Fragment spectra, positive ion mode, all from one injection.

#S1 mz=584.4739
strong (>30%): 133.086 [C6H13O3+]
medium (5-30%): 97.101 [C7H13+] 111.117 [C8H15+] 117.091 [C6H13O2+] 177.112 [C8H17O4+]
weak (<5%): 99.117 131.070 197.227 [C14H29+] 221.139 285.281 371.228
Interpretation: Tentatively CCCCCCCCCCCCCCOCCOCCOCCOCCOCCOCCOCCOCCO or a related isomer (C30H62O9, [M+NH4]+). RT = 8.7 min.
Possible structures for C30H62O9 [M+NH4]+ (probability): 0.55 CCCCCCCCCCCCCCOCCOCCOCCOCCOCCOCCOCCOCCO; 0.45 other

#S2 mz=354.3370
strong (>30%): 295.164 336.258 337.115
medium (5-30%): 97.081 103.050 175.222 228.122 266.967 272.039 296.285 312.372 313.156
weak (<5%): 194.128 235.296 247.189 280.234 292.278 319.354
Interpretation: Tentative composition C22H44NO2+. Some main peaks are unassigned, so the spectrum may be mixed. RT = 8.8 min

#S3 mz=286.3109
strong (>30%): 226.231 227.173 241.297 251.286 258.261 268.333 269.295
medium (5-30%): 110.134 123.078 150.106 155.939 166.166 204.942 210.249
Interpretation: Tentative composition C18H40NO+. This scan alone may not settle the call. Some main peaks are unassigned, so the spectrum may be mixed. RT = 8.8 min

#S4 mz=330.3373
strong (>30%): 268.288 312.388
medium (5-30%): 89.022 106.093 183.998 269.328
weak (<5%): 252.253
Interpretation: Tentative composition C20H44NO2+. Some main peaks are unassigned, so the spectrum may be mixed. RT = 8.8 min

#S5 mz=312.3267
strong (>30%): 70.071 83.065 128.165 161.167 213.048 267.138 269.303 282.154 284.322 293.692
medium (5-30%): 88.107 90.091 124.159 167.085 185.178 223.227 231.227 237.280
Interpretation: Tentative composition C20H42NO+. This scan alone may not settle the call. Some main peaks are unassigned, so the spectrum may be mixed. RT = 8.9 min

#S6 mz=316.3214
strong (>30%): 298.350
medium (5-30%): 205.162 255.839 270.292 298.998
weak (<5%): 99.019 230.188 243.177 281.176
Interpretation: Tentative composition C19H42NO2+. Some main peaks are unassigned, so the spectrum may be mixed. RT = 8.9 min

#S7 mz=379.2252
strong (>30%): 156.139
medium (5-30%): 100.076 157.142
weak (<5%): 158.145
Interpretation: Small ions: 156.139 C9H18NO+, 100.076 C5H10NO+. RT = 9.0 min

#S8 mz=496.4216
strong (>30%): 133.086 177.112
medium (5-30%): 97.101 [C7H13+] 104.107 111.117 [C8H15+] 184.074 195.124 283.175 [C12H27O7+] 435.228
weak (<5%): 117.091 [C6H13O2+] 151.098 [C6H15O4+] 239.150 [C10H23O6+] 324.064 479.396 [C26H55O7+ (NH3 lost)]
Interpretation: Tentatively 3,6,9,12,15,18-Hexaoxadotriacontan-1-ol, CCCCCCCCCCCCCCOCCOCCOCCOCCOCCOCCO or a related isomer (C26H54O7, [M+NH4]+). RT = 9.0 min.
Possible structures for C26H54O7 [M+NH4]+ (probability): 0.41 3,6,9,12,15,18-Hexaoxadotriacontan-1-ol, CCCCCCCCCCCCCCOCCOCCOCCOCCOCCOCCO; 0.07 CCCCCCCCCCCCC(C)OCCOCCOCCOCCOCCOCCO (in silico); 0.52 other

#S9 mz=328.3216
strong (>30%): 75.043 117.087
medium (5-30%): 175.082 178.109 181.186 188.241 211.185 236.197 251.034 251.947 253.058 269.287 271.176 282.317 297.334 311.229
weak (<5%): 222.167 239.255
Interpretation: Tentative composition C20H42NO2+. Some main peaks are unassigned, so the spectrum may be mixed. RT = 9.1 min

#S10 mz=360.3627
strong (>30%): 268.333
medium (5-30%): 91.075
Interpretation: Tentative composition C25H46N+. Some main peaks are unassigned, so the spectrum may be mixed. RT = 9.3 min

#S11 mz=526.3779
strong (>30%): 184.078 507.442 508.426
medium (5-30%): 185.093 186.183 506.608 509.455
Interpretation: Tentative composition C26H55NO7P+. The selected precursor is its M+2 isotope peak. RT = 9.3 min

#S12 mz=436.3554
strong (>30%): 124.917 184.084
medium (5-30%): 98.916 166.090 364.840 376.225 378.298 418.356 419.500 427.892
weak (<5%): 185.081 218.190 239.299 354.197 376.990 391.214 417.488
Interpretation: Tentative composition C23H51NO4P+. This scan alone may not settle the call. Some main peaks are unassigned, so the spectrum may be mixed. RT = 9.4 min

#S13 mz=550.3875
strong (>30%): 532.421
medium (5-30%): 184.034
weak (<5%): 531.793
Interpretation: Tentative composition C28H57NO7P+. This scan alone may not settle the call. Some main peaks are unassigned, so the spectrum may be mixed. RT = 9.4 min

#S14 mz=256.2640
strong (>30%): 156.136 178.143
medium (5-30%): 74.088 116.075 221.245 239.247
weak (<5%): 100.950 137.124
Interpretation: Tentative composition C16H34NO+. This scan alone may not settle the call. Some main peaks are unassigned, so the spectrum may be mixed. RT = 9.4 min

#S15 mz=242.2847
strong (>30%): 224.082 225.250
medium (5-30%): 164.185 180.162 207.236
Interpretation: The ion is C16H36N+. Some main peaks are unassigned, so the spectrum may be mixed. RT = 9.5 min

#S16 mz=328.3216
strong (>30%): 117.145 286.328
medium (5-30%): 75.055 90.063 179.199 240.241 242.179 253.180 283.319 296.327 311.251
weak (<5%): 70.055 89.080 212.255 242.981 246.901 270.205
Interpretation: Tentative composition C20H42NO2+. Some main peaks are unassigned, so the spectrum may be mixed. RT = 9.5 min

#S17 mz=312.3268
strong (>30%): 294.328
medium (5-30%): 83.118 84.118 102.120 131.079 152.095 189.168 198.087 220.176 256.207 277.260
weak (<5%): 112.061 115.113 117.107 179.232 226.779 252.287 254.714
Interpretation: Tentative composition C20H42NO+. This scan alone may not settle the call. Some main peaks are unassigned, so the spectrum may be mixed. RT = 9.5 min

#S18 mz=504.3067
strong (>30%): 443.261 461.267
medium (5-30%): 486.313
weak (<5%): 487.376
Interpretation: Tentative composition C23H48NNaO7P+. Some main peaks are unassigned, so the spectrum may be mixed. RT = 9.6 min

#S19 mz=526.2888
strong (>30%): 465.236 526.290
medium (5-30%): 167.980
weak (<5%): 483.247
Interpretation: Candidate ion formulas, none certain: C27H41N3NaO6+ (100% of fragment height). RT = 9.6 min

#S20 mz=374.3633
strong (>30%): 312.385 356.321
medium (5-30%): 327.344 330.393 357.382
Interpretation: Tentative composition C22H48NO3+. This ion alone may not settle the call. Some main peaks are unassigned, so the spectrum may be mixed. RT = 9.6 min

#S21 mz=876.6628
strong (>30%): 133.086 [C6H13O3+]
medium (5-30%): 97.101 [C7H13+] 111.117 [C8H15+] 117.091 [C6H13O2+] 177.112 [C8H17O4+]
weak (<5%): 131.070 [C6H11O3+] 135.101 157.987 173.221 282.325 296.894 409.285 463.879 580.000 700.138 754.919 831.942 861.464
Interpretation: Ion C44H94NO15+, likely [M+NH4]+ of C44H90O15; structure open. Class: Organooxygen compounds. RT = 9.6 min.
Possible structures for C44H90O15 [M+NH4]+ (probability): 0.48 CCCCCCCCCCCCCCCCOCCOCCOCCOCCOCCOCCOCCOCCOCCOCCOCCOCCOCCOCCO; 0.52 other

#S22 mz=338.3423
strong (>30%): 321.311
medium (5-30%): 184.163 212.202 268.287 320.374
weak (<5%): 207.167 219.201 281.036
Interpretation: Tentative composition C22H44NO+. This scan alone may not settle the call. RT = 9.7 min

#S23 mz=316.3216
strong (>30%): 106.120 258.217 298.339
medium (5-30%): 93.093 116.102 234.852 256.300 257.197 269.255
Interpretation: Tentative composition C19H42NO2+. Some main peaks are unassigned, so the spectrum may be mixed. RT = 9.7 min

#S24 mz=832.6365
strong (>30%): 133.086 [C6H13O3+]
medium (5-30%): 97.101 [C7H13+] 111.117 [C8H15+] 117.091 [C6H13O2+] 131.070 [C6H11O3+] 177.112 [C8H17O4+]
weak (<5%): 94.997 113.144 144.024 251.983 296.726 393.160 459.471 525.307 620.614 624.825 642.177
Interpretation: Tentatively CCCCCCCCCCCCCCCCOCCOCCOCCOCCOCCOCCOCCOCCOCCOCCOCCOCCOCCO or a related isomer (C42H86O14, [M+NH4]+). RT = 9.7 min.
Possible structures for C42H86O14 [M+NH4]+ (probability): 0.53 CCCCCCCCCCCCCCCCOCCOCCOCCOCCOCCOCCOCCOCCOCCOCCOCCOCCOCCO; 0.47 other

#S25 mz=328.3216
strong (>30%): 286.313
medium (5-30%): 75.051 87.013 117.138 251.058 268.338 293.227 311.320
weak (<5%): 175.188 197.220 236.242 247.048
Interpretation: Tentative composition C20H42NO2+. RT = 9.8 min

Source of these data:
Source: Homo sapiens
Acquired on: LTQ Orbitrap Velos
This injection: material: cells; strain: HEK293T; treatment: viral protein ORF3a plasmid; time: 48 h
Study: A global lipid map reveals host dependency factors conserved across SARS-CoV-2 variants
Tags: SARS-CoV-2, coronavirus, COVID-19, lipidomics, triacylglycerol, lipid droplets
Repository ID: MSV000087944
